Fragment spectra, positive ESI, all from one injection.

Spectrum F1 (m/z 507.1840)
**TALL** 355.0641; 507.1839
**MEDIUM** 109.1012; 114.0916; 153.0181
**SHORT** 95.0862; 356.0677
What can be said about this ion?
By mass alone: 114.0916 C6H12NO+, 109.1012 C8H13+. Observed at 2.7 min.

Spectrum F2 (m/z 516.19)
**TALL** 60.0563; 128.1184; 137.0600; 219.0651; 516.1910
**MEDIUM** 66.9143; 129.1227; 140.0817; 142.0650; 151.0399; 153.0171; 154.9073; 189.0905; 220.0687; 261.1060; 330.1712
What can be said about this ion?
By mass alone: 142.0650 C10H8N+, 140.0817 C6H10N3O+, 128.1184 C6H14N3+. Observed at 2.1 min.

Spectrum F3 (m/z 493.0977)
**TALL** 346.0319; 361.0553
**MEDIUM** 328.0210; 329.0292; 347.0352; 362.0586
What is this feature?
No annotation. Observed at 2.3 min.

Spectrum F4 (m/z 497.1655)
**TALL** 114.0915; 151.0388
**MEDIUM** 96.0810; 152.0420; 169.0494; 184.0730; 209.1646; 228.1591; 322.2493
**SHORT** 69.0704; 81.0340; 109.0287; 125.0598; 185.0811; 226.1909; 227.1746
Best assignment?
By mass alone: 114.0915 C6H12NO+, 96.0810 C6H10N+. Observed at 2.6 min.

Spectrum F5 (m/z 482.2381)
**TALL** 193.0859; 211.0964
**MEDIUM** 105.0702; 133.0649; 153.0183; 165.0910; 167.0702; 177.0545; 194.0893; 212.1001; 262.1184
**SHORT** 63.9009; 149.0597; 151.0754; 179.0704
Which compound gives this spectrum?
By mass alone: 105.0702 C8H9+. Observed at 1.9 min.

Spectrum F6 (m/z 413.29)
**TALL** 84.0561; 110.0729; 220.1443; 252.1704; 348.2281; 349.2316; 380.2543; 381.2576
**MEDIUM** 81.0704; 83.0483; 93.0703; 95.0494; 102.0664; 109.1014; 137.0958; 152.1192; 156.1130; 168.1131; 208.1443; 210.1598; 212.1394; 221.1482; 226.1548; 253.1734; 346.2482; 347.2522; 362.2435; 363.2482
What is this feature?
By mass alone: 168.1131 C8H14N3O+, 156.1130 C7H14N3O+, 109.1014 C8H13+, 102.0664 C3H8N3O+, 95.0494 C6H7O+, 93.0703 C7H9+, 81.0704 C6H9+. Observed at 2.8 min.

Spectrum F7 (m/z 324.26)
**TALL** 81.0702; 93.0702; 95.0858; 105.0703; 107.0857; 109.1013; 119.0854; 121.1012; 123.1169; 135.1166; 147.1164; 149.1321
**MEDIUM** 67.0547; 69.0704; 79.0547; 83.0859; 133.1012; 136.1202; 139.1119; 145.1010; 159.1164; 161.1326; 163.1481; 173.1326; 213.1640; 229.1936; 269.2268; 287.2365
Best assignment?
By mass alone: 119.0854 C9H11+, 109.1013 C8H13+, 107.0857 C8H11+, 105.0703 C8H9+, 95.0858 C7H11+, 93.0702 C7H9+, 83.0859 C6H11+, 81.0702 C6H9+, 79.0547 C6H7+, 69.0704 C5H9+, 67.0547 C5H7+. Observed at 2.9 min.

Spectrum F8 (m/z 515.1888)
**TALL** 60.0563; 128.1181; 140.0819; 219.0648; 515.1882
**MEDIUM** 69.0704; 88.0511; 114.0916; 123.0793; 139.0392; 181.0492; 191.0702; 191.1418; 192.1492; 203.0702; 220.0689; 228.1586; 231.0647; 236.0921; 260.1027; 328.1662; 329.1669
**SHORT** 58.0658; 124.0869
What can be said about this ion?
By mass alone: 140.0819 C6H10N3O+, 139.0392 C7H7O3+, 128.1181 C6H14N3+, 114.0916 C6H12NO+, 69.0704 C5H9+. Observed at 2.2 min.

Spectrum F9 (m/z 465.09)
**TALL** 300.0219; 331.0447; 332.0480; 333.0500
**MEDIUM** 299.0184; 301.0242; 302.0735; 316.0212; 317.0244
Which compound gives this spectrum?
Unassigned. Observed at 2.4 min.

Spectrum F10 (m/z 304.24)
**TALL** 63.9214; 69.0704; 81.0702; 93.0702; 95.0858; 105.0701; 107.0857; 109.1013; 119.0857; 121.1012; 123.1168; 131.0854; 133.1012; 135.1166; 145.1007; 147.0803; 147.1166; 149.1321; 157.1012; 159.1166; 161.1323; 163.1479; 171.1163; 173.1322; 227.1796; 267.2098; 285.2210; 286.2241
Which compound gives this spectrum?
By mass alone: 173.1322 C13H17+, 163.1479 C12H19+, 161.1323 C12H17+, 159.1166 C12H15+, 157.1012 C12H13+, 147.1166 C11H15+, 131.0854 C10H11+, 119.0857 C9H11+, 109.1013 C8H13+, 107.0857 C8H11+, 105.0701 C8H9+, 95.0858 C7H11+, 93.0702 C7H9+, 81.0702 C6H9+, 69.0704 C5H9+. Observed at 2.8 min.

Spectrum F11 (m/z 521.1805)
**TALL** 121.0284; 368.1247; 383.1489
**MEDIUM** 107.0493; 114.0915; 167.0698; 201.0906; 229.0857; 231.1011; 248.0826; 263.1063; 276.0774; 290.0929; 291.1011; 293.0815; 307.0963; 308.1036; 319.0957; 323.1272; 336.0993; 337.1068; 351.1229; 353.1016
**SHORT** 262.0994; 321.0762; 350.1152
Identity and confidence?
By mass alone: 114.0915 C6H12NO+, 107.0493 C7H7O+. Observed at 2.9 min.

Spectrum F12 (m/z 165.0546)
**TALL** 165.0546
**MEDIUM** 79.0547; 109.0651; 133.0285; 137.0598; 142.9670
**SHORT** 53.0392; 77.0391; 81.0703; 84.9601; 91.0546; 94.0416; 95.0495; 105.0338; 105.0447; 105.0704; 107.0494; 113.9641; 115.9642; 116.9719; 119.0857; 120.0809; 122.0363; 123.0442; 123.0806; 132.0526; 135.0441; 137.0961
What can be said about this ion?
By mass alone: 123.0442 C7H7O2+, 109.0651 C7H9O+, 107.0494 C7H7O+, 105.0704 C8H9+, 105.0447 C6H5N2+, 95.0495 C6H7O+, 91.0546 C7H7+, 81.0703 C6H9+, 79.0547 C6H7+, 77.0391 C6H5+, 53.0392 C4H5+. Observed at 2.5 min.

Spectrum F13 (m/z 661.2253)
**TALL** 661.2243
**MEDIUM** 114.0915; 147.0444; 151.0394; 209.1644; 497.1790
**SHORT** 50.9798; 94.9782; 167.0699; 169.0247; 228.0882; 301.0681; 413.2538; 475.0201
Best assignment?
By mass alone: 169.0247 C6H5N2O4+, 114.0915 C6H12NO+. Observed at 2.6 min.

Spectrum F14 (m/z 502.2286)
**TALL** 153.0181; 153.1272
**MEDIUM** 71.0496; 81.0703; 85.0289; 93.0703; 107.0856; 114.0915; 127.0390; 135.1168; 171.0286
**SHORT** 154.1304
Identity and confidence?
By mass alone: 127.0390 C6H7O3+, 114.0915 C6H12NO+, 107.0856 C8H11+, 93.0703 C7H9+, 85.0289 C4H5O2+, 81.0703 C6H9+, 71.0496 C4H7O+. Observed at 2.6 min.

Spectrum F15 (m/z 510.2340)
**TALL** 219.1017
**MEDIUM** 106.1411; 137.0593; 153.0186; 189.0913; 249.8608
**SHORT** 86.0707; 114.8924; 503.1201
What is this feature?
Not annotated. Observed at 2.1 min.

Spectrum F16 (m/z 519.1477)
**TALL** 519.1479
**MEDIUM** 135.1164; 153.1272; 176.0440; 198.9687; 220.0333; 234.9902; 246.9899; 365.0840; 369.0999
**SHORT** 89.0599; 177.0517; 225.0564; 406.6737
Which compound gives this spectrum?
By mass alone: 89.0599 C4H9O2+. Observed at 2.0 min.

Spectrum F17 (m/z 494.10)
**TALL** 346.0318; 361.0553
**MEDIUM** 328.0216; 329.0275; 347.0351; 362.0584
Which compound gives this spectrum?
Ion C22H21O13+, likely [M+H]+ of C22H20O13; structure open. What was isolated is the M+1 isotope of that ion. Observed at 2.3 min.

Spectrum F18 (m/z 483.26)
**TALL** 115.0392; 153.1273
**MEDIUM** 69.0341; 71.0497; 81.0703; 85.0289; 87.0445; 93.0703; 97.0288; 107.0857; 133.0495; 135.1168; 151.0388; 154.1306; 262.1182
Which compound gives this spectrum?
By mass alone: 115.0392 C5H7O3+, 107.0857 C8H11+, 97.0288 C5H5O2+, 93.0703 C7H9+, 87.0445 C4H7O2+, 85.0289 C4H5O2+, 81.0703 C6H9+, 71.0497 C4H7O+, 69.0341 C4H5O+. Observed at 2.2 min.

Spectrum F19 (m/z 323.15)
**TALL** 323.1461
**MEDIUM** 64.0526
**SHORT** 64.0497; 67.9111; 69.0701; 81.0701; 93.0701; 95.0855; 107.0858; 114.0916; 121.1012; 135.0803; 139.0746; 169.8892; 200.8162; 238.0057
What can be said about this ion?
By mass alone: 114.0916 C6H12NO+, 107.0858 C8H11+, 95.0855 C7H11+, 93.0701 C7H9+, 81.0701 C6H9+, 69.0701 C5H9+. Observed at 2.8 min.

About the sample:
Organism or sample type: Euphorbiaceae
Instrument: Q-Exactive Plus
Preparation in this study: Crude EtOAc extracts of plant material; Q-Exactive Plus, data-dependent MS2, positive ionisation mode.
This injection: method: Q-Exactive Plus, ddMS2, positive mode; material: plant crude extract; setting: New Caledonia; extract: ethyl acetate
Data set: New Caledonian Euphorbiaceae part1
Tags: euphorbiaceae, new-caledonia
